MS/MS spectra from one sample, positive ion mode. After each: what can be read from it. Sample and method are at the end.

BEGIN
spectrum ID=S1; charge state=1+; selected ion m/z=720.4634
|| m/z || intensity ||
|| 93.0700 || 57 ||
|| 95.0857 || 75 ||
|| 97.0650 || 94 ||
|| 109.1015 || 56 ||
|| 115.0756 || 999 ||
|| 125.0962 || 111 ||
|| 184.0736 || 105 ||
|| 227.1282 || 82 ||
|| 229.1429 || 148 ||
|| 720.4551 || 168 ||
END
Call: By mass alone: 115.0756 C6H11O2+, 109.1015 C8H13+, 97.0650 C6H9O+, 95.0857 C7H11+, 93.0700 C7H9+. No formula scored well. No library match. Eluted at 5.9 min.

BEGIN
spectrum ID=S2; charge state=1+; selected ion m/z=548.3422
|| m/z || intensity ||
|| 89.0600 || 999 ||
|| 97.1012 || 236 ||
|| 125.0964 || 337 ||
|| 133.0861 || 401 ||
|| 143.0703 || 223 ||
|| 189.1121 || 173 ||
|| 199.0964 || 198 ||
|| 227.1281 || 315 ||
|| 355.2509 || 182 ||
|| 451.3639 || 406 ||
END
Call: Tentative composition C27H50NO10+. Eluted at 6.0 min.
Peak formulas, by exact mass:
  89.0600 C4H9O2+
  97.1012 C7H13+
  133.0861 C6H13O3+
  143.0703 C7H11O3+
  189.1121 C9H17O4+
  199.0964 C10H15O4+
  227.1281 C12H19O4+

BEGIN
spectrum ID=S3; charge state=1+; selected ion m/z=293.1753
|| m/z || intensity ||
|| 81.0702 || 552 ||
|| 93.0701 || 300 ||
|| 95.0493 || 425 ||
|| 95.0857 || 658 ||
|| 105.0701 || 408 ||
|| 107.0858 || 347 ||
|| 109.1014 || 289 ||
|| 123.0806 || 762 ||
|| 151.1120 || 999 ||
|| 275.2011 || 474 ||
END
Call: C17H25O4+; most likely C17H24O4 as [M+H]+. No structure assigned. Estimated probability 0.75. Eluted at 6.0 min.
Peak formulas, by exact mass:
  81.0702 C6H9+
  93.0701 C7H9+
  95.0493 C6H7O+ (C11H18O3 lost)
  95.0857 C7H11+ (C10H14O4 lost)
  105.0701 C8H9+ (C9H16O4 lost)
  107.0858 C8H11+ (C9H14O4 lost)
  109.1014 C8H13+ (C9H12O4 lost)
  123.0806 C8H11O+ (C9H14O3 lost)
  151.1120 C10H15O+ (C7H10O3 lost)

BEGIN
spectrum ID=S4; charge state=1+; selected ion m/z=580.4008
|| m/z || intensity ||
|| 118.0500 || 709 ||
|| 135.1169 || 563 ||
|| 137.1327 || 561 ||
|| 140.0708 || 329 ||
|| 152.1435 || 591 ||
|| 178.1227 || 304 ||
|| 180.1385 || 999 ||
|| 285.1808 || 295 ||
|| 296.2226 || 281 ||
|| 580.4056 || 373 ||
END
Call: By mass alone: 152.1435 C10H18N+, 140.0708 C7H10NO2+, 137.1327 C10H17+, 135.1169 C10H15+, 118.0500 C4H8NO3+. No formula scored well. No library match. Eluted at 5.5 min.

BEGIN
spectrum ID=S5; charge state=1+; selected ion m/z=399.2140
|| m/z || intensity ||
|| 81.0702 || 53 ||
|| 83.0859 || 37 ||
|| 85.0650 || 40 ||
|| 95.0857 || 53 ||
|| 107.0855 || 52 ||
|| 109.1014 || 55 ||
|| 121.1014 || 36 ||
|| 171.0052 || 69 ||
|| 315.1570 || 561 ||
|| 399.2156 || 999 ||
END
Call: C22H32NaO5+; most likely C22H32O5 as [M+Na]+. No structure assigned. Estimated probability 0.75. Eluted at 6.9 min.
Peak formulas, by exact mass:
  81.0702 C6H9+
  83.0859 C6H11+
  85.0650 C5H9O+
  95.0857 C7H11+
  107.0855 C8H11+
  109.1014 C8H13+
  315.1570 C17H24NaO4+ (C5H8O lost)
  399.2156 C22H32NaO5+ precursor

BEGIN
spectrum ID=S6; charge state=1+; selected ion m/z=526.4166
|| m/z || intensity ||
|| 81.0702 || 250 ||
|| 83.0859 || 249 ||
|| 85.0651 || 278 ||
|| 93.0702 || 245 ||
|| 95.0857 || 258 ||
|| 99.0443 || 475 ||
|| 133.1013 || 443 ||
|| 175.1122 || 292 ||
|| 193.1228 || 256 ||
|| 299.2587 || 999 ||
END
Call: By mass alone: 133.1013 C10H13+, 99.0443 C5H7O2+, 95.0857 C7H11+, 93.0702 C7H9+, 85.0651 C5H9O+, 83.0859 C6H11+, 81.0702 C6H9+. No formula scored well. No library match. Eluted at 7.4 min.

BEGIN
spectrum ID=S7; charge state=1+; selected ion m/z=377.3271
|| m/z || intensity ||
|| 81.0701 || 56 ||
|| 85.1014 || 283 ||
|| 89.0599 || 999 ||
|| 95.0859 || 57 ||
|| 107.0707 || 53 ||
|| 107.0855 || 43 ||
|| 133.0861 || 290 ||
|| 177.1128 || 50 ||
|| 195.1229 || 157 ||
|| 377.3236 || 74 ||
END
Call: [M+H]+ of C21H44O5; a weak lead is 2-[2-[2-(2-tridecoxyethoxy)ethoxy]ethoxy]ethanol, CCCCCCCCCCCCCOCCOCCOCCOCCO or something close to it. Class: Organooxygen compounds. Estimated probability 0.61. Eluted at 7.0 min.
Peak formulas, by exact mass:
  81.0701 C6H9+
  85.1014 C6H13+
  95.0859 C7H11+
  107.0707 C4H11O3+
  107.0855 C8H11+
  195.1229 C8H19O5+ (C13H26 lost)
  377.3236 C21H45O5+ precursor
Candidates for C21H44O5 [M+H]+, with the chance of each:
  0.61 2-[2-[2-(2-tridecoxyethoxy)ethoxy]ethoxy]ethanol, CCCCCCCCCCCCCOCCOCCOCCOCCO
  0.39 not listed

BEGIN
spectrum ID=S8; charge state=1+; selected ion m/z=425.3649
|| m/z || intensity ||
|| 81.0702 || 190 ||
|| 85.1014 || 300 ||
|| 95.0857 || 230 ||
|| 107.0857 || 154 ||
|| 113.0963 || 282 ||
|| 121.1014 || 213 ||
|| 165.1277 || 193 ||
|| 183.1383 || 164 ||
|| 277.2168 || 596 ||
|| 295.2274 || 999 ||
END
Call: By mass alone: 165.1277 C11H17O+, 113.0963 C7H13O+, 107.0857 C8H11+, 95.0857 C7H11+, 85.1014 C6H13+, 81.0702 C6H9+. No formula scored well. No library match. Eluted at 7.3 min.

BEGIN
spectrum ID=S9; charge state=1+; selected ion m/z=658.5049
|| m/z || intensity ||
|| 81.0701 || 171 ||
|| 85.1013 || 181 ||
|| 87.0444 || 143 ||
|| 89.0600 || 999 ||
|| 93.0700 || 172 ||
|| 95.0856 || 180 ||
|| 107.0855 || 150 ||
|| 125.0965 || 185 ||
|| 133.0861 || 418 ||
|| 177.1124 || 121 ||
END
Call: Tentative composition C40H68NO6+. Estimated probability 0.83. Eluted at 6.9 min.
Peak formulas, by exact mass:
  81.0701 C6H9+
  85.1013 C6H13+
  87.0444 C4H7O2+
  93.0700 C7H9+
  95.0856 C7H11+
  107.0855 C8H11+

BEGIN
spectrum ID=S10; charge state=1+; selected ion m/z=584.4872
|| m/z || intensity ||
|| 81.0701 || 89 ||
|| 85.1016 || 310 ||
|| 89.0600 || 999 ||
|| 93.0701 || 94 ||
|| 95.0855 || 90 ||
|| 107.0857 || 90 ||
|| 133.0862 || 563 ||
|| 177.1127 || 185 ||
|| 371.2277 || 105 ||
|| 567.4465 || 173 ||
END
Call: By mass alone: 133.0862 C6H13O3+, 107.0857 C8H11+, 95.0855 C7H11+, 93.0701 C7H9+, 89.0600 C4H9O2+, 85.1016 C6H13+, 81.0701 C6H9+. Possible markers: 133.0862 (polyethylene glycol unit), 89.0600 (polyethylene glycol unit). No formula scored well. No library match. Eluted at 6.9 min.

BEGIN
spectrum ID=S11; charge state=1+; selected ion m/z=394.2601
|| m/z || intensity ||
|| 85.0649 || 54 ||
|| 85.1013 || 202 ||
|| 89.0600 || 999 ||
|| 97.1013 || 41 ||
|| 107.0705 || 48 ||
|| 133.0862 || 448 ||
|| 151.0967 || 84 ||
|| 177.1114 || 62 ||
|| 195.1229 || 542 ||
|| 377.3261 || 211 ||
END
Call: C22H36NO5+; most likely C22H32O5 as [M+NH4]+. No structure assigned. Another ion of the same compound would help confirm this. Estimated probability 0.71. Eluted at 6.9 min.
Peak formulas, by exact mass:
  85.0649 C5H9O+
  85.1013 C6H13+
  97.1013 C7H13+
  107.0705 C4H11O3+
  151.0967 C6H15O4+
  195.1229 C8H19O5+ (C14H17N lost)

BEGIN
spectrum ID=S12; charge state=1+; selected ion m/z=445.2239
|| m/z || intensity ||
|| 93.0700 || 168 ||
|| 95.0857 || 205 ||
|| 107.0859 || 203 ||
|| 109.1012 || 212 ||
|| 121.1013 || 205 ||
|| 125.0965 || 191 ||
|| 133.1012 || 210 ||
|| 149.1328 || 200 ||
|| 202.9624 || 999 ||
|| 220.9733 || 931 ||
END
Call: [M+Na]+ of C20H38O7S; a weak lead is Docusate, CCCCC(CC)COC(=O)CC(C(=O)OCC(CC)CCCC)S(=O)(=O)O or something close to it. Estimated probability 0.61. Eluted at 6.1 min.
Peak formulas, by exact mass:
  93.0700 C7H9+
  95.0857 C7H11+
  107.0859 C8H11+
  109.1012 C8H13+
  133.1012 C10H13+
  149.1328 C11H17+
  202.9624 C4H4NaO6S+
  220.9733 C4H6NaO7S+
Candidates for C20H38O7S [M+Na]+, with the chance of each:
  0.30 Docusate, CCCCC(CC)COC(=O)CC(C(=O)OCC(CC)CCCC)S(=O)(=O)O
  0.05 1,4-di(octan-3-yloxy)-1,4-dioxobutane-2-sulfonic acid, CCCCCC(CC)OC(=O)CC(C(=O)OC(CC)CCCCC)S(=O)(=O)O
  0.04 1,4-di(octan-2-yloxy)-1,4-dioxobutane-2-sulfonic acid, CCCCCCC(C)OC(=O)CC(C(=O)OC(C)CCCCCC)S(=O)(=O)O
  0.04 CCCCCC(C)(C)OC(=O)CC(C(=O)OC(C)(C)CCCCC)S(=O)(=O)O
  0.57 not listed

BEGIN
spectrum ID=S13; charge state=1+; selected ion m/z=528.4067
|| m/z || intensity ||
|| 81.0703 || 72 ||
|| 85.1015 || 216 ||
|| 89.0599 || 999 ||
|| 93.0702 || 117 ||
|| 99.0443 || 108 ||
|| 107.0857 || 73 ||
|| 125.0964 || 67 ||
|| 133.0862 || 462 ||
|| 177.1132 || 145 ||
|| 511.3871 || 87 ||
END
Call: By mass alone: 133.0862 C6H13O3+, 107.0857 C8H11+, 99.0443 C5H7O2+, 93.0702 C7H9+, 89.0599 C4H9O2+, 85.1015 C6H13+, 81.0703 C6H9+. Possible markers: 133.0862 (polyethylene glycol unit), 89.0599 (polyethylene glycol unit). No formula scored well. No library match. Eluted at 5.9 min.

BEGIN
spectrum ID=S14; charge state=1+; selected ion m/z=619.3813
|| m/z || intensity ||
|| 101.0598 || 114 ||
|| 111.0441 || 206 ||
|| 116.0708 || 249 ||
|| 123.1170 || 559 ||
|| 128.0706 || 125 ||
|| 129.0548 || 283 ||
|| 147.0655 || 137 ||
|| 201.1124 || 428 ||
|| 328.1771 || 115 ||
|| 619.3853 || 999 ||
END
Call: By mass alone: 147.0655 C6H11O4+, 129.0548 C6H9O3+, 128.0706 C6H10NO2+, 123.1170 C9H15+, 116.0708 C5H10NO2+, 111.0441 C6H7O2+, 101.0598 C5H9O2+. No formula scored well. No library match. Eluted at 5.2 min.

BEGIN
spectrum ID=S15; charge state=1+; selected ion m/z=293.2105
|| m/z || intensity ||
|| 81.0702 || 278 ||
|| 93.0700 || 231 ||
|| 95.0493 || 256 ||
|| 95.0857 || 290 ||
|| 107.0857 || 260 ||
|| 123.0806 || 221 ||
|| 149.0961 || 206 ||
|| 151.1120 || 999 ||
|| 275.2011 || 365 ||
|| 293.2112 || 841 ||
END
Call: Ion formula C18H29O3+; adduct and structure open. A better scan would help confirm this. Estimated probability 0.97. Eluted at 5.2 min.
Peak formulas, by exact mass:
  81.0702 C6H9+
  93.0700 C7H9+
  95.0493 C6H7O+ (C12H22O2 lost)
  95.0857 C7H11+ (C11H18O3 lost)
  107.0857 C8H11+ (C10H18O3 lost)
  123.0806 C8H11O+ (C10H18O2 lost)
  149.0961 C10H13O+ (C8H16O2 lost)
  151.1120 C10H15O+ (C8H14O2 lost)
  275.2011 C18H27O2+ (H2O lost)
  293.2112 C18H29O3+ precursor

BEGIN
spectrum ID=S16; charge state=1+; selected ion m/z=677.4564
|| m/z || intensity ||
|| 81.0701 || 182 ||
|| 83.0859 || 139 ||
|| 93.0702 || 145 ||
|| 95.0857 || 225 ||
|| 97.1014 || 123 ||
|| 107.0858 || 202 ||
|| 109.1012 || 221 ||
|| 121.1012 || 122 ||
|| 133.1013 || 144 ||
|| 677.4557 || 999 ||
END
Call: By mass alone: 133.1013 C10H13+, 109.1012 C8H13+, 107.0858 C8H11+, 97.1014 C7H13+, 95.0857 C7H11+, 93.0702 C7H9+, 83.0859 C6H11+, 81.0701 C6H9+. No formula scored well. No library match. Eluted at 6.9 min.

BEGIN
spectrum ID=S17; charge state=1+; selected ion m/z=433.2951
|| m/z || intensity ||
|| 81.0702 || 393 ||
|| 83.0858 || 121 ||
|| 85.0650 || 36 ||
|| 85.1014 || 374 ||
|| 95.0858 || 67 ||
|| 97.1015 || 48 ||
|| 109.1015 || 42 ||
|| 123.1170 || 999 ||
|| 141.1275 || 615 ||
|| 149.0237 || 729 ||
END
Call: C26H41O5+; most likely C26H40O5 as [M+H]+. No structure assigned. Class: Benzene and substituted derivatives. Estimated probability 0.82. Eluted at 7.5 min.
Peak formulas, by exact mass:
  81.0702 C6H9+
  83.0858 C6H11+
  85.1014 C6H13+
  95.0858 C7H11+
  97.1015 C7H13+
  109.1015 C8H13+
  123.1170 C9H15+
  141.1275 C9H17O+
  149.0237 C8H5O3+

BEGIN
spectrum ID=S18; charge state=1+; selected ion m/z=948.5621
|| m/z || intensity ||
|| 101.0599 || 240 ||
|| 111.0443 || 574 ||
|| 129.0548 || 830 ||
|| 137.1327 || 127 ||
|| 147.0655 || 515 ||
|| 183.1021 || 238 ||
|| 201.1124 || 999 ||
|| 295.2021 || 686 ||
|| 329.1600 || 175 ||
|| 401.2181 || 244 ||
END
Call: By mass alone: 147.0655 C6H11O4+, 137.1327 C10H17+, 129.0548 C6H9O3+, 111.0443 C6H7O2+, 101.0599 C5H9O2+. No formula scored well. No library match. Eluted at 5.7 min.

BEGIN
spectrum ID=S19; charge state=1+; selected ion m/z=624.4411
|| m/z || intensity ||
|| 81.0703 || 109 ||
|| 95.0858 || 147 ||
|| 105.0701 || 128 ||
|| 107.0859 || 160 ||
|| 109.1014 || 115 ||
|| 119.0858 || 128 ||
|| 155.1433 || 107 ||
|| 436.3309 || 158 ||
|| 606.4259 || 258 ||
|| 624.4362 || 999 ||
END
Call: By mass alone: 155.1433 C10H19O+, 119.0858 C9H11+, 109.1014 C8H13+, 107.0859 C8H11+, 105.0701 C8H9+, 95.0858 C7H11+, 81.0703 C6H9+. No formula scored well. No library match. Eluted at 6.7 min.

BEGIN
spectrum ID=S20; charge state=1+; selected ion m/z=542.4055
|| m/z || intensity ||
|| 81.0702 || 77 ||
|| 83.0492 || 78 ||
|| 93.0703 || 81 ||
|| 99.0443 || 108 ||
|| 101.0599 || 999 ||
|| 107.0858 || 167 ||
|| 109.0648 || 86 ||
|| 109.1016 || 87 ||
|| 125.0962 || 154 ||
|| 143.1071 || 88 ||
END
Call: Candidate ion formulas, none certain: C30H56NO7+, score 0.84. Under C30H56NO7+: assigned ions: 143.1071 C8H15O2+, 109.1016 C8H13+, 109.0648 C7H9O+, 107.0858 C8H11+, 101.0599 C5H9O2+, 99.0443 C5H7O2+, 93.0703 C7H9+, 83.0492 C5H7O+, 81.0702 C6H9+. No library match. Eluted at 5.1 min.

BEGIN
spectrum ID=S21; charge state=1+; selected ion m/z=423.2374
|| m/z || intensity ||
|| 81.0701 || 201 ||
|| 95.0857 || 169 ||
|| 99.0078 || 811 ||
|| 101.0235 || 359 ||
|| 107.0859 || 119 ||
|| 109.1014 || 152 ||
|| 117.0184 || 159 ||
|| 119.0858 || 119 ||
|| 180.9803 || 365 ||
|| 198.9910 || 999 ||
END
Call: By mass alone: 119.0858 C9H11+, 117.0184 C4H5O4+, 109.1014 C8H13+, 107.0859 C8H11+, 101.0235 C4H5O3+, 99.0078 C4H3O3+, 95.0857 C7H11+, 81.0701 C6H9+. No formula scored well. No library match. Eluted at 6.0 min.

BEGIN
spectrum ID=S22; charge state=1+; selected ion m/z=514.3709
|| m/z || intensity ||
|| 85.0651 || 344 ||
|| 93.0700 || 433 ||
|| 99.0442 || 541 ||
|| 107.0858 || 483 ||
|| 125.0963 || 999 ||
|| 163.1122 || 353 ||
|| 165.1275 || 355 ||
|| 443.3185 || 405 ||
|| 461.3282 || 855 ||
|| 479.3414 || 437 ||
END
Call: By mass alone: 165.1275 C11H17O+, 163.1122 C11H15O+, 107.0858 C8H11+, 99.0442 C5H7O2+, 93.0700 C7H9+, 85.0651 C5H9O+. No formula scored well. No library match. Eluted at 5.2 min.

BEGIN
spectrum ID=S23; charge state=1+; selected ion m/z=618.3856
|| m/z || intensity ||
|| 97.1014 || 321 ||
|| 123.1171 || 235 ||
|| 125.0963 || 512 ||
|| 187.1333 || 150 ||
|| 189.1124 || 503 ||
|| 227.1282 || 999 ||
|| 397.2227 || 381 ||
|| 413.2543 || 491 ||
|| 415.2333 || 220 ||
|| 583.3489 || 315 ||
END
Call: Tentative composition C31H56NO11+. Eluted at 5.6 min.
Peak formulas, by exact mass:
  97.1014 C7H13+
  123.1171 C9H15+
  187.1333 C10H19O3+
  189.1124 C9H17O4+
  227.1282 C12H19O4+
  397.2227 C21H33O7+
  413.2543 C22H37O7+
  415.2333 C21H35O8+
  583.3489 C31H51O10+ (H2O + NH3 lost)

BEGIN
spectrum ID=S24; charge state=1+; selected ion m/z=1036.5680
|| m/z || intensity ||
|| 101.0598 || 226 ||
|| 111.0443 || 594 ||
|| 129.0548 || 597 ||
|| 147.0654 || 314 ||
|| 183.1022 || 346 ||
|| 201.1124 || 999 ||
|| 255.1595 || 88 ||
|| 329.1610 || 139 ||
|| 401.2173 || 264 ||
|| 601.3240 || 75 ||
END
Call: C50H86NO21+; most likely C50H82O21 as [M+NH4]+. No structure assigned. Estimated probability 0.80. Eluted at 6.0 min.
Peak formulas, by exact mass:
  101.0598 C5H9O2+
  111.0443 C6H7O2+
  129.0548 C6H9O3+
  147.0654 C6H11O4+
  183.1022 C10H15O3+
  201.1124 C10H17O4+
  255.1595 C14H23O4+
  329.1610 C16H25O7+
  401.2173 C20H33O8+
  601.3240 C30H49O12+

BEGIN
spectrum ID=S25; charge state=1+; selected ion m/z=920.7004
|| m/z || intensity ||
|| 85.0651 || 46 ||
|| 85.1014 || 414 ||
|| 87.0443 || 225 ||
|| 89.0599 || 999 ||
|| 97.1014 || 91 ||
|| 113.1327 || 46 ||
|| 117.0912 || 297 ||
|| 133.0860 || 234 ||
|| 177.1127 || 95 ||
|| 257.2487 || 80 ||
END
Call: By mass alone: 133.0860 C6H13O3+, 117.0912 C6H13O2+, 97.1014 C7H13+, 89.0599 C4H9O2+, 87.0443 C4H7O2+, 85.1014 C6H13+. Possible markers: 133.0860 (polyethylene glycol unit), 89.0599 (polyethylene glycol unit). No formula scored well. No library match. Eluted at 7.2 min.

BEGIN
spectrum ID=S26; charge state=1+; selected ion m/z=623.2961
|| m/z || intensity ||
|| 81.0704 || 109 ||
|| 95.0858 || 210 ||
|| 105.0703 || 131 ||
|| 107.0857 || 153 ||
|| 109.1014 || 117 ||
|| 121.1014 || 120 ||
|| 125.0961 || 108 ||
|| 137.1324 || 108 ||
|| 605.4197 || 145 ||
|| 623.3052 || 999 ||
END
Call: By mass alone: 137.1324 C10H17+, 109.1014 C8H13+, 107.0857 C8H11+, 105.0703 C8H9+, 95.0858 C7H11+, 81.0704 C6H9+. No formula scored well. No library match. Eluted at 5.9 min.

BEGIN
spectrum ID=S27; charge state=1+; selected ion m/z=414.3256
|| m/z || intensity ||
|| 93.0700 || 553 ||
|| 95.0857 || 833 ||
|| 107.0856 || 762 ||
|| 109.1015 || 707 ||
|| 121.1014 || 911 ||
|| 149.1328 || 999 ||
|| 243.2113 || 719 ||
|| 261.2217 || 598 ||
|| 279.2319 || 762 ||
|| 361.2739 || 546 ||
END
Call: By mass alone: 149.1328 C11H17+, 109.1015 C8H13+, 107.0856 C8H11+, 95.0857 C7H11+, 93.0700 C7H9+. No formula scored well. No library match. Eluted at 5.4 min.

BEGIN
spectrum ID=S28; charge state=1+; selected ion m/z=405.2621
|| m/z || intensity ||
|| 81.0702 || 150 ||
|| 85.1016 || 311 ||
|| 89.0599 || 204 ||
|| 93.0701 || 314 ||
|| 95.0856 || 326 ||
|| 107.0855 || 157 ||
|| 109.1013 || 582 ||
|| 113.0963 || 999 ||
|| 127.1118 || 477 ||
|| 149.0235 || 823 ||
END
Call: By mass alone: 127.1118 C8H15O+, 113.0963 C7H13O+, 109.1013 C8H13+, 107.0855 C8H11+, 95.0856 C7H11+, 93.0701 C7H9+, 89.0599 C4H9O2+, 85.1016 C6H13+, 81.0702 C6H9+. Possible markers: 89.0599 (polyethylene glycol unit). Candidate ion formulas, none certain: C22H38NaO5+, score 0.14. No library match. Eluted at 7.1 min.

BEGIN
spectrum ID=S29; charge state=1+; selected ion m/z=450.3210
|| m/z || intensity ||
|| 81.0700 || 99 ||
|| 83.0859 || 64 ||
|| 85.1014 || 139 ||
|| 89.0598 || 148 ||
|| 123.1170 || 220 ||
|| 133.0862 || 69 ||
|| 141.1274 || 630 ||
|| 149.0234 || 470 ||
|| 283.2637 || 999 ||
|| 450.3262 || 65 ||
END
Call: C26H44NO5+; most likely C26H40O5 as [M+NH4]+. No structure assigned. Class: Benzene and substituted derivatives. Estimated probability 0.87. Eluted at 7.6 min.
Peak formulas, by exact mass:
  81.0700 C6H9+
  83.0859 C6H11+
  85.1014 C6H13+
  123.1170 C9H15+
  141.1274 C9H17O+
  149.0234 C8H5O3+
  283.2637 C18H35O2+ (C8H9NO3 lost)
  450.3262 C26H44NO5+ precursor

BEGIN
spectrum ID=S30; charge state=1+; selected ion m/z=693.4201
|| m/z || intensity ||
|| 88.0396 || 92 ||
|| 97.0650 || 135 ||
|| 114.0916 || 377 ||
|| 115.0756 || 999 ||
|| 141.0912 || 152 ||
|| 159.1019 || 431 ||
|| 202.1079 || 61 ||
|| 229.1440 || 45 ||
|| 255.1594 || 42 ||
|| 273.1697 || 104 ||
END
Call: By mass alone: 159.1019 C8H15O3+, 141.0912 C8H13O2+, 115.0756 C6H11O2+, 114.0916 C6H12NO+, 97.0650 C6H9O+, 88.0396 C3H6NO2+. No formula scored well. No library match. Eluted at 5.5 min.

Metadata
Source given for the study: Homo sapiens
Instrument: Q Exactive
Material: surface swab
Setting: house
Extract: ethanol
Study: Homechem LCMS data
Keywords: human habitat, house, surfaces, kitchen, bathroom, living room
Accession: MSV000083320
